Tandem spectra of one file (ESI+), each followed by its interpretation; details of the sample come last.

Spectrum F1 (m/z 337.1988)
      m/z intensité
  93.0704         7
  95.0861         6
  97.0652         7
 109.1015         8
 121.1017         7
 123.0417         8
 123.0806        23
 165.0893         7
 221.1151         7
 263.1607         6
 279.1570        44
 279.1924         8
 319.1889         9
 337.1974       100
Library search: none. No formula scored well. Losses from the precursor: H2O to 319.1889. Low-mass fragments fit 109.1015 C8H13+, 97.0652 C6H9O+, 95.0861 C7H11+, 93.0704 C7H9+. Retention 7.4 min.

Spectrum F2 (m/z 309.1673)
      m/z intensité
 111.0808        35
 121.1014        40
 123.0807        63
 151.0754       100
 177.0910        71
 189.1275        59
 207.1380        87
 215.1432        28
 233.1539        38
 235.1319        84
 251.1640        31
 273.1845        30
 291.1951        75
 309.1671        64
Ion C15H26NaO5+, likely [M+Na]+ of C15H26O5; structure open. A better scan would help confirm this. Retention 7.4 min.
Peak formulas, by exact mass: 111.0808 C7H11O+; 151.0754 C9H11O2+; 189.1275 C13H17O+; 207.1380 C13H19O2+; 215.1432 C15H19O+ (H7NaO4 lost); 233.1539 C15H21O2+ (H5NaO3 lost); 235.1319 C12H20NaO3+ (C3H6O2 lost); 251.1640 C15H23O3+ (H3NaO2 lost); 309.1671 precursor

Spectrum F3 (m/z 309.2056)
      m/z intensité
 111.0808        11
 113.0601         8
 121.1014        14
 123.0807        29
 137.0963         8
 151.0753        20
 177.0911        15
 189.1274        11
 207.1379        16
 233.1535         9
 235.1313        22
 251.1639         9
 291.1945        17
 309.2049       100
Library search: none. No formula scored well. Low-mass fragments fit 113.0601 C6H9O2+, 111.0808 C7H11O+. Retention 7.5 min.

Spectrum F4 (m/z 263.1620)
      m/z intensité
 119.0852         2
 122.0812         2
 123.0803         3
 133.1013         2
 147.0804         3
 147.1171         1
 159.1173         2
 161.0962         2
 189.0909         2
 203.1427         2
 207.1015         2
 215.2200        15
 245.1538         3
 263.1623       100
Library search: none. No formula scored well. Losses from the precursor: C2H4O2 to 203.1427. Low-mass fragments fit 122.0812 C4H12NO3+. Retention 7.5 min.

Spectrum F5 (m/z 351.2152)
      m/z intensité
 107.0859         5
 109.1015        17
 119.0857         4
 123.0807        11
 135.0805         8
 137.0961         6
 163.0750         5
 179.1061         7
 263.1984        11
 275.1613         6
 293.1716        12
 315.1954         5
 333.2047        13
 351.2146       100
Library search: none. No formula scored well. Losses from the precursor: H2O to 333.2047, 2 H2O to 315.1954. Low-mass fragments fit 135.0805 C9H11O+, 119.0857 C9H11+, 109.1015 C8H13+, 107.0859 C8H11+. Retention 7.6 min.

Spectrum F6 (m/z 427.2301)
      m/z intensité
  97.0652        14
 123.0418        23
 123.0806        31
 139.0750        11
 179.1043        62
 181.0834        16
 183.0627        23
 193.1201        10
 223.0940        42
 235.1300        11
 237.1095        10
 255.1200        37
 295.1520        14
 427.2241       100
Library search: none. No formula scored well. Low-mass fragments fit 97.0652 C6H9O+. Retention 7.6 min.

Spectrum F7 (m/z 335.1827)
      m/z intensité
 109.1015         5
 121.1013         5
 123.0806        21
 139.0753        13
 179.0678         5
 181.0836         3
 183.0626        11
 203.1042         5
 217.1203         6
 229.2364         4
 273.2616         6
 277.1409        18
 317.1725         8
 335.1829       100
Ion C17H28NaO5+, likely [M+Na]+ of C17H28O5; structure open. Retention 7.6 min.
Peak formulas, by exact mass: 109.1015 C8H13+; 139.0753 C8H11O2+; 179.0678 C8H12NaO3+; 181.0836 C8H14NaO3+; 183.0626 C7H12NaO4+; 203.1042 C11H16NaO2+; 217.1203 C12H18NaO2+; 277.1409 C14H22NaO4+ (C3H6O lost); 317.1725 C17H26NaO4+ (H2O lost); 335.1829 precursor

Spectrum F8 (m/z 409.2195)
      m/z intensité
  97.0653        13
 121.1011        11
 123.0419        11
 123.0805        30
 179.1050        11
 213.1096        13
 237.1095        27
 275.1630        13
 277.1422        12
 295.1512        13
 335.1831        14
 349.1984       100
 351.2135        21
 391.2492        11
Ion C20H34NaO7+, likely [M+Na]+ of C20H34O7; structure open. Retention 7.6 min.
Peak formulas, by exact mass: 97.0653 C6H9O+; 123.0419 C5H8NaO2+; 179.1050 C9H16NaO2+; 213.1096 C9H18NaO4+; 237.1095 C11H18NaO4+; 275.1630 C15H24NaO3+; 277.1422 C14H22NaO4+; 335.1831 C17H28NaO5+ (C3H6O2 lost); 349.1984 C18H30NaO5+ (C2H4O2 lost)

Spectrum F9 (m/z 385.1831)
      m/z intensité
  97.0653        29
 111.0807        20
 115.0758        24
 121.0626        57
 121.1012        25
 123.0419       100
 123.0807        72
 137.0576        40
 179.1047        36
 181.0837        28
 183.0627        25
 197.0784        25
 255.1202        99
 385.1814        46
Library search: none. Tentative formulas, best first: C17H30NaO8+ (88% of fragment height). Low-mass fragments fit 115.0758 C6H11O2+, 111.0807 C7H11O+, 97.0653 C6H9O+. Retention 7.6 min.

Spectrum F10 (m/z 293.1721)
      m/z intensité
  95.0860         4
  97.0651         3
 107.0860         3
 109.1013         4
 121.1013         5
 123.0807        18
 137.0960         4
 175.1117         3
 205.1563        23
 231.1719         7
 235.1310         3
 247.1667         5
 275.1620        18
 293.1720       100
Ion C15H26NaO4+, likely [M+Na]+ of C15H26O4; structure open. A better scan would help confirm this. Retention 7.7 min.
Peak formulas, by exact mass: 95.0860 C7H11+; 97.0651 C6H9O+; 107.0860 C8H11+; 109.1013 C8H13+; 175.1117 C12H15O+; 205.1563 C12H22NaO+ (C3H4O3 lost); 231.1719 C14H24NaO+ (CH2O3 lost); 235.1310 C12H20NaO3+ (C3H6O lost); 247.1667 C14H24NaO2+ (CH2O2 lost); 275.1620 C15H24NaO3+ (H2O lost); 293.1720 precursor

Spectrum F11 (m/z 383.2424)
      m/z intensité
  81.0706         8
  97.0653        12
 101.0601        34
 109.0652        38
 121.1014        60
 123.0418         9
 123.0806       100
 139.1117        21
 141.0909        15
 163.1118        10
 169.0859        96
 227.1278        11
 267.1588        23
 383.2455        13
Ion C21H35O6+, likely [M+H]+ of C21H34O6; structure open. Retention 7.7 min.
Peak formulas, by exact mass: 81.0706 C6H9+; 97.0653 C6H9O+; 101.0601 C5H9O2+; 109.0652 C7H9O+; 139.1117 C9H15O+; 141.0909 C8H13O2+; 163.1118 C11H15O+; 169.0859 C9H13O3+; 227.1278 C12H19O4+; 383.2455 precursor

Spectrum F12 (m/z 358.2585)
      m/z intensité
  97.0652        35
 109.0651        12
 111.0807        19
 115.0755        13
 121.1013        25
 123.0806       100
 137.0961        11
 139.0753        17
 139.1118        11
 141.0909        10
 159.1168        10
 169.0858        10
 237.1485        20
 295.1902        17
Ion C19H36NO5+, likely [M+NH4]+ of C19H32O5; structure open. Retention 7.7 min.
Peak formulas, by exact mass: 97.0652 C6H9O+; 109.0651 C7H9O+; 111.0807 C7H11O+; 115.0755 C6H11O2+; 139.0753 C8H11O2+; 139.1118 C9H15O+; 141.0909 C8H13O2+; 159.1168 C12H15+; 169.0858 C9H13O3+; 295.1902 C17H27O4+ (C2H9NO lost)

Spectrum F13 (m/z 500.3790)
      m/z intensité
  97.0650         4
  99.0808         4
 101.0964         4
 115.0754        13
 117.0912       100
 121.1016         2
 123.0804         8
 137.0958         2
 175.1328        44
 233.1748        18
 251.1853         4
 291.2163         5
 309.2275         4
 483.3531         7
Likely PPG (8), CC(O)COC(C)COC(C)COC(C)COC(C)COC(C)COC(C)COC(C)CO (C24H50O9, [M+NH4]+). Class: Organooxygen compounds. Retention 7.7 min.
Candidates for C24H50O9 [M+NH4]+, with the chance of each: PPG (8), CC(O)COC(C)COC(C)COC(C)COC(C)COC(C)COC(C)COC(C)CO, p=0.76; OCCCOCCCOCCCOCCCOCCCOCCCOCCCOCCCO, p=0.05; CC(O)COC(C)COC(C)COC(C)COCC(C)OCC(C)OCC(C)OCC(C)O, p=0.04; something else, p=0.15
Peak formulas, by exact mass: 97.0650 C6H9O+; 99.0808 C6H11O+; 115.0754 C6H11O2+; 117.0912 C6H13O2+; 175.1328 C9H19O3+; 233.1748 C12H25O4+; 251.1853 C12H27O5+; 483.3531 C24H51O9+ (NH3 lost)

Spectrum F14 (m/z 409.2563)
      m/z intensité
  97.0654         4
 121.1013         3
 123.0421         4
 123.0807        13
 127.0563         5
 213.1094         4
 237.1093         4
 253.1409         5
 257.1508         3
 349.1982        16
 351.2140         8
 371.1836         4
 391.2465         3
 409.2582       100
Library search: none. No formula scored well. Losses from the precursor: H2O to 391.2465. Low-mass fragments fit 97.0654 C6H9O+. Retention 7.8 min.

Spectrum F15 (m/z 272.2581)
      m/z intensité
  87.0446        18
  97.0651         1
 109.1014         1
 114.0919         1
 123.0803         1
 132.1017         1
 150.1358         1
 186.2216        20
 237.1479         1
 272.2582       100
Likely 3-carboxypropyl-decyl-dimethylazanium, CCCCCCCCCC[N+](C)(C)CCCC(=O)O or a close isomer (C16H34NO2, [M]+). Class: Fatty Acyls. Retention 7.8 min.
Candidates for C16H34NO2 [M]+, with the chance of each: 3-carboxypropyl-decyl-dimethylazanium, CCCCCCCCCC[N+](C)(C)CCCC(=O)O, p=0.76; something else, p=0.24
Peak formulas, by exact mass: 87.0446 C4H7O2+; 114.0919 C6H12NO+; 132.1017 C6H14NO2+; 186.2216 C12H28N+ (C4H6O2 lost); 272.2582 precursor

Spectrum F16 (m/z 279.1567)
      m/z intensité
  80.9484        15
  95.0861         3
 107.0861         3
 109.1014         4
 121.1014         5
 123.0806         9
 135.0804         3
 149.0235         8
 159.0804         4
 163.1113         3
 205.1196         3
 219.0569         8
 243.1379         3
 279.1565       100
Ion C14H24NaO4+, likely [M+Na]+ of C14H24O4; structure open. This ion alone may not settle the call. Retention 7.8 min.
Peak formulas, by exact mass: 95.0861 C7H11+; 107.0861 C8H11+; 109.1014 C8H13+; 135.0804 C9H11O+; 159.0804 C11H11O+; 163.1113 C11H15O+; 205.1196 C11H18NaO2+ (C3H6O2 lost); 279.1565 precursor

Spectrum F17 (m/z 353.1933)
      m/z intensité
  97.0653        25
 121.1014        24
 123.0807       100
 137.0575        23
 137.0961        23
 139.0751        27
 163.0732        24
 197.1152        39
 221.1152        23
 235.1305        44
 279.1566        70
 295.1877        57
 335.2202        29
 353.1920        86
Best ion formula, uncertain: C17H30NaO6+. This ion alone may not settle the call. Retention 7.9 min.
Peak formulas, by exact mass: 97.0653 C6H9O+; 137.0575 C6H10NaO2+; 139.0751 C8H11O2+; 163.0732 C8H12NaO2+; 197.1152 C9H18NaO3+; 221.1152 C11H18NaO3+; 235.1305 C12H20NaO3+; 279.1566 C14H24NaO4+ (C3H6O2 lost); 353.1920 precursor

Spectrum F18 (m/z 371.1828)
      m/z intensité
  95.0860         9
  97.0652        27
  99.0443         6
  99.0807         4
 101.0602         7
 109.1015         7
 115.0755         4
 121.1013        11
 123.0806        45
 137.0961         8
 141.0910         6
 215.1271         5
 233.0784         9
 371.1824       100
Ion C20H28NaO5+, likely [M+Na]+ of C20H28O5; structure open. Retention 7.9 min.
Peak formulas, by exact mass: 95.0860 C7H11+; 97.0652 C6H9O+; 99.0443 C5H7O2+; 99.0807 C6H11O+; 101.0602 C5H9O2+; 109.1015 C8H13+; 115.0755 C6H11O2+; 141.0910 C8H13O2+; 233.0784 C11H14NaO4+; 371.1824 precursor

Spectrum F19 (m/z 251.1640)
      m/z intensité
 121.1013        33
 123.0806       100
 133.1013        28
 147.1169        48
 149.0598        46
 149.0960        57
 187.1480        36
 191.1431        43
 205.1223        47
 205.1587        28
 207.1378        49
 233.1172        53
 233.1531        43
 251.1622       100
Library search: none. No formula scored well. Losses from the precursor: H2O to 233.1531, C2H6O to 205.1223, C2H4O2 to 191.1431, CH2O2 + H2O to 187.1480. Low-mass fragments fit 147.1169 C11H15+, 133.1013 C10H13+. Retention 7.9 min.

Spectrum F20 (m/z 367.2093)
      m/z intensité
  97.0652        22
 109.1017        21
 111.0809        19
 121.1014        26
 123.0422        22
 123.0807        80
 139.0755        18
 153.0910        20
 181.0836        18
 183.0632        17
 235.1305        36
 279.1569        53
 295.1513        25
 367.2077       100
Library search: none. Tentative formulas, best first: C18H32NaO6+ (86% of fragment height). Low-mass fragments fit 111.0809 C7H11O+, 109.1017 C8H13+, 97.0652 C6H9O+. Retention 8.0 min.

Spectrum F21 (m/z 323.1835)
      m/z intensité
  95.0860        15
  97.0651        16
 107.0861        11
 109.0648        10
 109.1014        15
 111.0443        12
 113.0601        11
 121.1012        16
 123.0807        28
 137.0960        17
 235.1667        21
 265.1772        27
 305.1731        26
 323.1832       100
Best ion formula, uncertain: C16H28NaO5+. Retention 8.0 min.
Peak formulas, by exact mass: 95.0860 C7H11+; 97.0651 C6H9O+; 107.0861 C8H11+; 109.0648 C7H9O+; 109.1014 C8H13+; 111.0443 C6H7O2+; 113.0601 C6H9O2+; 235.1667 C13H24NaO2+ (C3H4O3 lost); 305.1731 C16H26NaO4+ (H2O lost); 323.1832 precursor

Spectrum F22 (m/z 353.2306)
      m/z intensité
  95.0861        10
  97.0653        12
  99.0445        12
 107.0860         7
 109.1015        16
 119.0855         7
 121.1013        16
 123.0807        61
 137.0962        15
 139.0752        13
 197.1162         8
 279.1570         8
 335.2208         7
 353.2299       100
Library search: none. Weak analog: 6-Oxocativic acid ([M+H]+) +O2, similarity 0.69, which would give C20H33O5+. Tentative formulas, best first: C18H34NaO5+ (85% of fragment height). Losses from the precursor: H2O to 335.2208. Low-mass fragments fit 119.0855 C9H11+, 109.1015 C8H13+, 107.0860 C8H11+, 99.0445 C5H7O2+, 97.0653 C6H9O+, 95.0861 C7H11+. Retention 8.0 min.

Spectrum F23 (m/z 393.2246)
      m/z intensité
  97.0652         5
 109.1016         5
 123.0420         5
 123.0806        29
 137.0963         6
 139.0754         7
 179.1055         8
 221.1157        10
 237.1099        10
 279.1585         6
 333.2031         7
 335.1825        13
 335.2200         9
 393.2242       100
Ion C20H34NaO6+, likely [M+Na]+ of C20H34O6; structure open. Retention 8.0 min.
Peak formulas, by exact mass: 97.0652 C6H9O+; 109.1016 C8H13+; 123.0420 C5H8NaO2+; 139.0754 C8H11O2+; 179.1055 C9H16NaO2+; 221.1157 C11H18NaO3+; 237.1099 C11H18NaO4+; 335.2200 C18H32NaO4+ (C2H2O2 lost); 393.2242 precursor

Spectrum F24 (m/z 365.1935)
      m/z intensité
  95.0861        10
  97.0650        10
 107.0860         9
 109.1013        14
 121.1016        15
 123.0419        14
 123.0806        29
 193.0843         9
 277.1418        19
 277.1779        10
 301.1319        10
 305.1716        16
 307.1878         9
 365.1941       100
Ion C18H30NaO6+, likely [M+Na]+ of C18H30O6; structure open. Retention 8.0 min.
Peak formulas, by exact mass: 95.0861 C7H11+; 97.0650 C6H9O+; 107.0860 C8H11+; 109.1013 C8H13+; 123.0419 C5H8NaO2+; 193.0843 C9H14NaO3+; 277.1418 C14H22NaO4+ (C4H8O2 lost); 277.1779 C15H26NaO3+ (C3H4O3 lost); 365.1941 precursor

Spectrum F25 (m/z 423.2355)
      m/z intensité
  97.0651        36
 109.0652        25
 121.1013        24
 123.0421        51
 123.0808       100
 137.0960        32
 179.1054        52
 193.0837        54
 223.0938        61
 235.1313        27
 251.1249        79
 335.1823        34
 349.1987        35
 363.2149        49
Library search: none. No formula scored well. Losses from the precursor: C2H4O2 to 363.2149. Low-mass fragments fit 109.0652 C7H9O+, 97.0651 C6H9O+. Retention 8.0 min.

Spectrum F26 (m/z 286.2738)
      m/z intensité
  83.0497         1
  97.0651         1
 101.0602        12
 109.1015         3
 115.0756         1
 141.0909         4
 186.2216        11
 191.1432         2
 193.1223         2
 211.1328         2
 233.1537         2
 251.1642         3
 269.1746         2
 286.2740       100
Best ion formula, uncertain: C17H36NO2+. The call may need more than this one scan. Retention 8.0 min.
Candidates for C17H36NO2 [M]+, with the chance of each: CCCCCCCC[N+](C)(C)CCCCCCC(=O)O (in silico), p=0.10; something else, p=0.90
Peak formulas, by exact mass: 83.0497 C5H7O+; 97.0651 C6H9O+; 101.0602 C5H9O2+; 109.1015 C8H13+; 115.0756 C6H11O2+; 141.0909 C8H13O2+; 186.2216 C12H28N+; 286.2740 precursor

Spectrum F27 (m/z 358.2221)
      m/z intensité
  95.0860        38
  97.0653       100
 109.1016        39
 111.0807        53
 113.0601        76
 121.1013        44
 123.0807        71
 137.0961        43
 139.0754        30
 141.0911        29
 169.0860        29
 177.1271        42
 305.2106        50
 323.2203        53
Ion C18H32NO6+, likely [M+NH4]+ of C18H28O6; structure open. Retention 8.0 min.
Peak formulas, by exact mass: 95.0860 C7H11+; 97.0653 C6H9O+; 109.1016 C8H13+; 111.0807 C7H11O+; 113.0601 C6H9O2+; 139.0754 C8H11O2+; 141.0911 C8H13O2+; 169.0860 C9H13O3+; 177.1271 C12H17O+

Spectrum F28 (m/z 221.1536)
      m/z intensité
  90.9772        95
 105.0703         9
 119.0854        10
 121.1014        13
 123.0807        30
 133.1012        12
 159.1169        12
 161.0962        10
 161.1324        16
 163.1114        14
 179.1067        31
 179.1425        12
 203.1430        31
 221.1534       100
The ion is C14H21O2+. Retention 8.1 min.
Peak formulas, by exact mass: 105.0703 C8H9+; 119.0854 C9H11+; 133.1012 C10H13+ (C4H8O2 lost); 159.1169 C12H15+ (C2H6O2 lost); 161.0962 C11H13O+ (C3H8O lost); 161.1324 C12H17+ (C2H4O2 lost); 163.1114 C11H15O+ (C3H6O lost); 179.1067 C11H15O2+ (C3H6 lost); 203.1430 C14H19O+ (H2O lost); 221.1534 precursor

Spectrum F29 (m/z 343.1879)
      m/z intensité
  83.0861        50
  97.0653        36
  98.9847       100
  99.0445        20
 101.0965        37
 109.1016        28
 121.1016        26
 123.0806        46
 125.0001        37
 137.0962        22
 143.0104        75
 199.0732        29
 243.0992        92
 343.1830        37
Ion C14H32O7P+, likely [M+H]+ of C14H31O7P; structure open. A better scan would help confirm this. Retention 8.1 min.
Candidates for C14H31O7P [M+H]+, with the chance of each: bis(2-butoxyethyl) 2-hydroxyethyl phosphate, CCCCOCCOP(=O)(OCCO)OCCOCCCC, p=0.16; something else, p=0.84
Peak formulas, by exact mass: 83.0861 C6H11+; 97.0653 C6H9O+; 98.9847 H4O4P+; 99.0445 C5H7O2+; 101.0965 C6H13O+; 109.1016 C8H13+; 125.0001 C2H6O4P+; 143.0104 C2H8O5P+; 199.0732 C6H16O5P+; 243.0992 C8H20O6P+

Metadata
Source given for the study: environmental samples
Instrument: Q Exactive
Method: positive mode
Project: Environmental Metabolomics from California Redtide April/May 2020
Keywords: DOM, Environmental Metabolomics, Red Tide, Bloom
